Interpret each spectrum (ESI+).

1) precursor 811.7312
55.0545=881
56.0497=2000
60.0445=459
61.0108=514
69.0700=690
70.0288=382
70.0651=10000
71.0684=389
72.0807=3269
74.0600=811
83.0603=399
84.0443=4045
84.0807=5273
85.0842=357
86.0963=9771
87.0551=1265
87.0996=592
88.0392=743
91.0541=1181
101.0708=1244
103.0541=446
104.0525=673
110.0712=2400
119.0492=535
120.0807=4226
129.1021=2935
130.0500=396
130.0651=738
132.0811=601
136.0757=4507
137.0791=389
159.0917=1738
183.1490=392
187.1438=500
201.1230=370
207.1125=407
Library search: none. No formula scored well. Fragments with one fitting formula: 159.0917 C10H11N2+, 136.0757 C8H10NO+, 132.0811 C9H10N+, 130.0651 C9H8N+, 110.0712 C5H8N3+, 101.0708 C4H9N2O+, 91.0541 C7H7+, 88.0392 C3H6NO2+, 87.0551 C3H7N2O+, 86.0963 C5H12N+, 84.0807 C5H10N+, 84.0443 C4H6NO+, 74.0600 C3H8NO+, 72.0807 C4H10N+, 70.0651 C4H8N+, 69.0700 C5H9+, 56.0497 C3H6N+, 55.0545 C4H7+. Possible markers: 159.0917 (tryptophan immonium), 136.0757 (tyrosine immonium), 110.0712 (histidine immonium). Retention 5.2 min.

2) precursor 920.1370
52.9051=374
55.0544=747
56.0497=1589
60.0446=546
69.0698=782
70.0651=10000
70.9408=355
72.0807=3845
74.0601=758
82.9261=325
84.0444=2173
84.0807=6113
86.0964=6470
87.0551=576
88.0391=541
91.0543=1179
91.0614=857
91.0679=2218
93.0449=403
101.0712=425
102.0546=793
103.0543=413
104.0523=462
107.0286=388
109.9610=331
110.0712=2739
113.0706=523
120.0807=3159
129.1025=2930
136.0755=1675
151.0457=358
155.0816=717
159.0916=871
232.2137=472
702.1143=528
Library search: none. No formula scored well. Fragments with one fitting formula: 159.0916 C10H11N2+, 155.0816 C7H11N2O2+, 136.0755 C8H10NO+, 113.0706 C5H9N2O+, 110.0712 C5H8N3+, 102.0546 C4H8NO2+, 91.0543 C7H7+, 88.0391 C3H6NO2+, 87.0551 C3H7N2O+, 86.0964 C5H12N+, 84.0807 C5H10N+, 84.0444 C4H6NO+, 74.0601 C3H8NO+, 72.0807 C4H10N+, 70.0651 C4H8N+, 69.0698 C5H9+, 60.0446 C2H6NO+, 56.0497 C3H6N+, 55.0544 C4H7+. Possible markers: 136.0755 (tyrosine immonium), 110.0712 (histidine immonium), 86.0964 (leucine or isoleucine immonium). Retention 5.2 min.

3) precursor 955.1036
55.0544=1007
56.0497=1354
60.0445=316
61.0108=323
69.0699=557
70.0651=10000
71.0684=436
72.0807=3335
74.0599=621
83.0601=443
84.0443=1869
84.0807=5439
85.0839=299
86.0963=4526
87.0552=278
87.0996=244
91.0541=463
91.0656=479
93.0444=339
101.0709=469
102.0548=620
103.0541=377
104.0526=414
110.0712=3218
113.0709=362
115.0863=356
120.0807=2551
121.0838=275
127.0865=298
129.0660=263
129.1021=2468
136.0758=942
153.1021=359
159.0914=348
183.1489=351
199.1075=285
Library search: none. No formula scored well. Fragments with one fitting formula: 136.0758 C8H10NO+, 110.0712 C5H8N3+, 102.0548 C4H8NO2+, 86.0963 C5H12N+, 84.0807 C5H10N+, 84.0443 C4H6NO+, 74.0599 C3H8NO+, 72.0807 C4H10N+, 70.0651 C4H8N+, 69.0699 C5H9+, 56.0497 C3H6N+, 55.0544 C4H7+. Possible markers: 110.0712 (histidine immonium), 86.0963 (leucine or isoleucine immonium), 84.0807 (lysine or pipecolate immonium). Retention 5.2 min.

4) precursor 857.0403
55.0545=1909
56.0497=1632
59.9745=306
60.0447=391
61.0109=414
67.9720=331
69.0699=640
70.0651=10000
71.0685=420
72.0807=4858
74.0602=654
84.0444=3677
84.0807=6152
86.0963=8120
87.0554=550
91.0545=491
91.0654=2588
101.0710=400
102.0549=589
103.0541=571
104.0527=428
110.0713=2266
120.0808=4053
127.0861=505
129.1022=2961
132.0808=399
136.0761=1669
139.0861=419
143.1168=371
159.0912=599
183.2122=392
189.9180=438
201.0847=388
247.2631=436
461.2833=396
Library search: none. No formula scored well. Fragments with one fitting formula: 159.0912 C10H11N2+, 136.0761 C8H10NO+, 110.0713 C5H8N3+, 103.0541 C8H7+, 102.0549 C4H8NO2+, 87.0554 C3H7N2O+, 86.0963 C5H12N+, 84.0807 C5H10N+, 84.0444 C4H6NO+, 74.0602 C3H8NO+, 72.0807 C4H10N+, 70.0651 C4H8N+, 69.0699 C5H9+, 56.0497 C3H6N+, 55.0545 C4H7+. Possible markers: 136.0761 (tyrosine immonium), 110.0713 (histidine immonium), 86.0963 (leucine or isoleucine immonium). Retention 5.2 min.

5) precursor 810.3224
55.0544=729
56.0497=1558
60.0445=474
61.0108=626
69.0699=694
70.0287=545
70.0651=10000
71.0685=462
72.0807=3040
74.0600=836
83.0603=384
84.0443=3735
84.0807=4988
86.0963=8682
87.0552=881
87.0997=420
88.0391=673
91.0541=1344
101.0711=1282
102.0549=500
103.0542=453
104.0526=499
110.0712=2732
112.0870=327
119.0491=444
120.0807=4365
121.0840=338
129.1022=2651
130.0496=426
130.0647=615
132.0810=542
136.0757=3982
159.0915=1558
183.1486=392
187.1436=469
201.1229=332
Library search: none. No formula scored well. Fragments with one fitting formula: 159.0915 C10H11N2+, 136.0757 C8H10NO+, 132.0810 C9H10N+, 130.0647 C9H8N+, 110.0712 C5H8N3+, 102.0549 C4H8NO2+, 101.0711 C4H9N2O+, 91.0541 C7H7+, 88.0391 C3H6NO2+, 87.0552 C3H7N2O+, 86.0963 C5H12N+, 84.0807 C5H10N+, 84.0443 C4H6NO+, 74.0600 C3H8NO+, 72.0807 C4H10N+, 70.0651 C4H8N+, 70.0287 C3H4NO+, 69.0699 C5H9+, 56.0497 C3H6N+, 55.0544 C4H7+. Possible markers: 159.0915 (tryptophan immonium), 136.0757 (tyrosine immonium), 110.0712 (histidine immonium). Retention 5.2 min.

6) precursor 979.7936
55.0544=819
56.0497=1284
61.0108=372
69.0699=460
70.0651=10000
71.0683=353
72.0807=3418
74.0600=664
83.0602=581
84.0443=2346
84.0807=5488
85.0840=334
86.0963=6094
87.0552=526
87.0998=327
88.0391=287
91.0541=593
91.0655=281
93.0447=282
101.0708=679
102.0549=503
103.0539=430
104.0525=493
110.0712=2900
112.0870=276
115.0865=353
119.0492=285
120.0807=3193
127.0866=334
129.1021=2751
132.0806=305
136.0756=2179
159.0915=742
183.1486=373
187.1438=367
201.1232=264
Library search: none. No formula scored well. Fragments with one fitting formula: 159.0915 C10H11N2+, 136.0756 C8H10NO+, 110.0712 C5H8N3+, 102.0549 C4H8NO2+, 101.0708 C4H9N2O+, 91.0541 C7H7+, 87.0552 C3H7N2O+, 86.0963 C5H12N+, 84.0807 C5H10N+, 84.0443 C4H6NO+, 83.0602 C4H7N2+, 74.0600 C3H8NO+, 72.0807 C4H10N+, 70.0651 C4H8N+, 56.0497 C3H6N+, 55.0544 C4H7+. Possible markers: 136.0756 (tyrosine immonium), 110.0712 (histidine immonium), 86.0963 (leucine or isoleucine immonium). Retention 5.2 min.

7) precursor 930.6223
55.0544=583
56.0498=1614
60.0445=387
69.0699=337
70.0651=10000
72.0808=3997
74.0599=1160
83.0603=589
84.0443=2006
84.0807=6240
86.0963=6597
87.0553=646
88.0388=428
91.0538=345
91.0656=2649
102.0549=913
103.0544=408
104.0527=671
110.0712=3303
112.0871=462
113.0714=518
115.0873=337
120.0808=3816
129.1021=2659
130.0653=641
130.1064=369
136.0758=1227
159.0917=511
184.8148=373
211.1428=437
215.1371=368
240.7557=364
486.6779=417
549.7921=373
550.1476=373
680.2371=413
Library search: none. No formula scored well. Fragments with one fitting formula: 159.0917 C10H11N2+, 136.0758 C8H10NO+, 130.0653 C9H8N+, 113.0714 C5H9N2O+, 110.0712 C5H8N3+, 102.0549 C4H8NO2+, 87.0553 C3H7N2O+, 86.0963 C5H12N+, 84.0807 C5H10N+, 84.0443 C4H6NO+, 83.0603 C4H7N2+, 74.0599 C3H8NO+, 72.0808 C4H10N+, 70.0651 C4H8N+, 56.0498 C3H6N+, 55.0544 C4H7+. Possible markers: 110.0712 (histidine immonium), 86.0963 (leucine or isoleucine immonium), 84.0807 (lysine or pipecolate immonium). Retention 5.1 min.

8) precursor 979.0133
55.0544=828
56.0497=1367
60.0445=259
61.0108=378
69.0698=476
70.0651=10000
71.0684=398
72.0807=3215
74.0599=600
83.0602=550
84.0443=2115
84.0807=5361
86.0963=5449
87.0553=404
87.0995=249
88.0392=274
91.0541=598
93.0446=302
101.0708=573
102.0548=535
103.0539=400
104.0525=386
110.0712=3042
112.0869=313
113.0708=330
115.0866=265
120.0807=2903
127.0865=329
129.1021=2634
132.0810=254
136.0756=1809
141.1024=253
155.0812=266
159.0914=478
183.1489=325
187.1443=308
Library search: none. No formula scored well. Fragments with one fitting formula: 136.0756 C8H10NO+, 110.0712 C5H8N3+, 102.0548 C4H8NO2+, 101.0708 C4H9N2O+, 91.0541 C7H7+, 86.0963 C5H12N+, 84.0807 C5H10N+, 84.0443 C4H6NO+, 83.0602 C4H7N2+, 74.0599 C3H8NO+, 72.0807 C4H10N+, 70.0651 C4H8N+, 56.0497 C3H6N+, 55.0544 C4H7+. Possible markers: 136.0756 (tyrosine immonium), 110.0712 (histidine immonium), 86.0963 (leucine or isoleucine immonium). Retention 5.2 min.

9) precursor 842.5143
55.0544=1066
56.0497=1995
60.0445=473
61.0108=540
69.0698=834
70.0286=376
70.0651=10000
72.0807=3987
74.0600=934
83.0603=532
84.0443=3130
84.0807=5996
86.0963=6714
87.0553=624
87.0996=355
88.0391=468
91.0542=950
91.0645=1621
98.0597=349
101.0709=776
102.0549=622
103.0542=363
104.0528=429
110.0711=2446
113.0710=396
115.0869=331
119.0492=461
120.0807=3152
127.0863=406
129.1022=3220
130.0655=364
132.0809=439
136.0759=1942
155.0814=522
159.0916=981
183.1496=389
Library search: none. No formula scored well. Fragments with one fitting formula: 159.0916 C10H11N2+, 155.0814 C7H11N2O2+, 136.0759 C8H10NO+, 110.0711 C5H8N3+, 102.0549 C4H8NO2+, 101.0709 C4H9N2O+, 91.0542 C7H7+, 87.0553 C3H7N2O+, 86.0963 C5H12N+, 84.0807 C5H10N+, 84.0443 C4H6NO+, 83.0603 C4H7N2+, 74.0600 C3H8NO+, 72.0807 C4H10N+, 70.0651 C4H8N+, 69.0698 C5H9+, 56.0497 C3H6N+, 55.0544 C4H7+. Possible markers: 136.0759 (tyrosine immonium), 110.0711 (histidine immonium), 86.0963 (leucine or isoleucine immonium). Retention 5.2 min.

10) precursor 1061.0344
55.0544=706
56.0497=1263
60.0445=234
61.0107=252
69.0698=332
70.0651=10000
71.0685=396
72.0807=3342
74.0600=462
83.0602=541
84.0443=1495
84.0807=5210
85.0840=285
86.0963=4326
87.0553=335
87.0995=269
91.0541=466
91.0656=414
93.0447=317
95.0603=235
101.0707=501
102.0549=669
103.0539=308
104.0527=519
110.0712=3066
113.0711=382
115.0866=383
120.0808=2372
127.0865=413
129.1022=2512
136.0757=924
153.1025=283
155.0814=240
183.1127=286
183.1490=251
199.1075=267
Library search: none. No formula scored well. Fragments with one fitting formula: 136.0757 C8H10NO+, 110.0712 C5H8N3+, 102.0549 C4H8NO2+, 101.0707 C4H9N2O+, 86.0963 C5H12N+, 84.0807 C5H10N+, 84.0443 C4H6NO+, 83.0602 C4H7N2+, 72.0807 C4H10N+, 70.0651 C4H8N+, 56.0497 C3H6N+, 55.0544 C4H7+. Possible markers: 110.0712 (histidine immonium), 86.0963 (leucine or isoleucine immonium), 84.0807 (lysine or pipecolate immonium). Retention 5.2 min.

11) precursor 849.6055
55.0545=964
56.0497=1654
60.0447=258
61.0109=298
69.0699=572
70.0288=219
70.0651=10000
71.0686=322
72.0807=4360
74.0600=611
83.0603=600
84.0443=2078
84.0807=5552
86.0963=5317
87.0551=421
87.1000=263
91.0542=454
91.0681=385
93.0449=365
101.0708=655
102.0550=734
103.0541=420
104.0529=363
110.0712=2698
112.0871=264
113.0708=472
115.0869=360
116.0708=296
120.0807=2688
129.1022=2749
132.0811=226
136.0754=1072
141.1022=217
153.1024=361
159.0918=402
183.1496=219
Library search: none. No formula scored well. Fragments with one fitting formula: 136.0754 C8H10NO+, 110.0712 C5H8N3+, 102.0550 C4H8NO2+, 101.0708 C4H9N2O+, 86.0963 C5H12N+, 84.0807 C5H10N+, 84.0443 C4H6NO+, 83.0603 C4H7N2+, 74.0600 C3H8NO+, 72.0807 C4H10N+, 70.0651 C4H8N+, 69.0699 C5H9+, 56.0497 C3H6N+, 55.0545 C4H7+. Possible markers: 110.0712 (histidine immonium), 86.0963 (leucine or isoleucine immonium), 84.0807 (lysine or pipecolate immonium). Retention 5.3 min.

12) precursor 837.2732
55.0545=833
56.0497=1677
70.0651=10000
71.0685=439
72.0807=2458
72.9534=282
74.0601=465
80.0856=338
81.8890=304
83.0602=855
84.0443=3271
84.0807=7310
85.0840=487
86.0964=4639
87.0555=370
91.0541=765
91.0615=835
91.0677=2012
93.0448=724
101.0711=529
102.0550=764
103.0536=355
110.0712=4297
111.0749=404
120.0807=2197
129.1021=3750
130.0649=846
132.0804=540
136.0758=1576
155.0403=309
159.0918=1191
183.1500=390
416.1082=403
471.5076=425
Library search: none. No formula scored well. Fragments with one fitting formula: 159.0918 C10H11N2+, 136.0758 C8H10NO+, 132.0804 C9H10N+, 130.0649 C9H8N+, 110.0712 C5H8N3+, 102.0550 C4H8NO2+, 101.0711 C4H9N2O+, 93.0448 C5H5N2+, 91.0541 C7H7+, 86.0964 C5H12N+, 84.0807 C5H10N+, 84.0443 C4H6NO+, 83.0602 C4H7N2+, 72.0807 C4H10N+, 70.0651 C4H8N+, 56.0497 C3H6N+, 55.0545 C4H7+. Possible markers: 136.0758 (tyrosine immonium), 110.0712 (histidine immonium), 86.0964 (leucine or isoleucine immonium). Retention 5.3 min.

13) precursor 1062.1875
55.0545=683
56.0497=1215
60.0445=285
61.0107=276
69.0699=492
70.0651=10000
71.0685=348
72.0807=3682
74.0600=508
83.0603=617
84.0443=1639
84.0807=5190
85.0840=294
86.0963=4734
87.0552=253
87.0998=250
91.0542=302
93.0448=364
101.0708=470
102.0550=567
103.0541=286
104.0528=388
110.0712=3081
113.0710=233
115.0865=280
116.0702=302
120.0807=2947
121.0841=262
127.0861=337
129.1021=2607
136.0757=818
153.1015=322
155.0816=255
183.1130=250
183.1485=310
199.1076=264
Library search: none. No formula scored well. Fragments with one fitting formula: 136.0757 C8H10NO+, 110.0712 C5H8N3+, 102.0550 C4H8NO2+, 86.0963 C5H12N+, 84.0807 C5H10N+, 84.0443 C4H6NO+, 83.0603 C4H7N2+, 74.0600 C3H8NO+, 72.0807 C4H10N+, 70.0651 C4H8N+, 56.0497 C3H6N+, 55.0545 C4H7+. Possible markers: 110.0712 (histidine immonium), 86.0963 (leucine or isoleucine immonium), 84.0807 (lysine or pipecolate immonium). Retention 5.2 min.

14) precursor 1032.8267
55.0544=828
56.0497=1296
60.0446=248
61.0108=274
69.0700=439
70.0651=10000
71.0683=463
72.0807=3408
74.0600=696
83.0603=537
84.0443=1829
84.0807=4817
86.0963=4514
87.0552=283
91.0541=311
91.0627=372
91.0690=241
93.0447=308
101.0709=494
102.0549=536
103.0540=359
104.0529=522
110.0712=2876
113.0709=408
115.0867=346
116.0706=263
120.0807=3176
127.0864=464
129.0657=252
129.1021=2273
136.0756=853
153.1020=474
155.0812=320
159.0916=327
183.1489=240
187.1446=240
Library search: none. No formula scored well. Fragments with one fitting formula: 136.0756 C8H10NO+, 110.0712 C5H8N3+, 102.0549 C4H8NO2+, 86.0963 C5H12N+, 84.0807 C5H10N+, 84.0443 C4H6NO+, 83.0603 C4H7N2+, 74.0600 C3H8NO+, 72.0807 C4H10N+, 70.0651 C4H8N+, 56.0497 C3H6N+, 55.0544 C4H7+. Possible markers: 110.0712 (histidine immonium), 86.0963 (leucine or isoleucine immonium), 84.0807 (lysine or pipecolate immonium). Retention 5.2 min.

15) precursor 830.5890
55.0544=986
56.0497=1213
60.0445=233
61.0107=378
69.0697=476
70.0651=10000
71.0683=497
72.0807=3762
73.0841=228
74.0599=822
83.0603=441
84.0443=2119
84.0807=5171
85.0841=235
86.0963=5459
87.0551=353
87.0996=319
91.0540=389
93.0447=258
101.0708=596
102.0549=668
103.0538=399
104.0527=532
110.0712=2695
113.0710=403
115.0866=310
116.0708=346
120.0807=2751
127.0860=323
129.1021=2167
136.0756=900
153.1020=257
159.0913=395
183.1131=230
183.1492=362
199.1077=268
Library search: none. No formula scored well. Fragments with one fitting formula: 136.0756 C8H10NO+, 110.0712 C5H8N3+, 102.0549 C4H8NO2+, 101.0708 C4H9N2O+, 86.0963 C5H12N+, 84.0807 C5H10N+, 84.0443 C4H6NO+, 74.0599 C3H8NO+, 72.0807 C4H10N+, 70.0651 C4H8N+, 56.0497 C3H6N+, 55.0544 C4H7+. Possible markers: 110.0712 (histidine immonium), 86.0963 (leucine or isoleucine immonium), 84.0807 (lysine or pipecolate immonium). Retention 5.2 min.

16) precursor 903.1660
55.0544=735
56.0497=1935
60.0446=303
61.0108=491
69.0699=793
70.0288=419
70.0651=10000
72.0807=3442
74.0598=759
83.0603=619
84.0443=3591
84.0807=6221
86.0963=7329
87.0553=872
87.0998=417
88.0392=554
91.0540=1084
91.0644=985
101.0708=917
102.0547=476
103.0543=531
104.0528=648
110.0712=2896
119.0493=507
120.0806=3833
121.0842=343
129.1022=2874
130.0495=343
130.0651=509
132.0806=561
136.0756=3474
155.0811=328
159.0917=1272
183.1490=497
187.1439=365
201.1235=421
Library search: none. No formula scored well. Fragments with one fitting formula: 159.0917 C10H11N2+, 136.0756 C8H10NO+, 132.0806 C9H10N+, 130.0651 C9H8N+, 110.0712 C5H8N3+, 103.0543 C8H7+, 101.0708 C4H9N2O+, 91.0540 C7H7+, 88.0392 C3H6NO2+, 87.0553 C3H7N2O+, 86.0963 C5H12N+, 84.0807 C5H10N+, 84.0443 C4H6NO+, 83.0603 C4H7N2+, 74.0598 C3H8NO+, 72.0807 C4H10N+, 70.0651 C4H8N+, 69.0699 C5H9+, 56.0497 C3H6N+, 55.0544 C4H7+. Possible markers: 136.0756 (tyrosine immonium), 110.0712 (histidine immonium), 86.0963 (leucine or isoleucine immonium). Retention 5.1 min.

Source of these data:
Source: Mus musculus
MS platform: Q Exactive
Genotype: Baat knockout
Extract: 70% methanol
Material: liver
Data set: BAAT knockout mouse metabolome
Tags: Mouse, bile acid, BAAT
MassIVE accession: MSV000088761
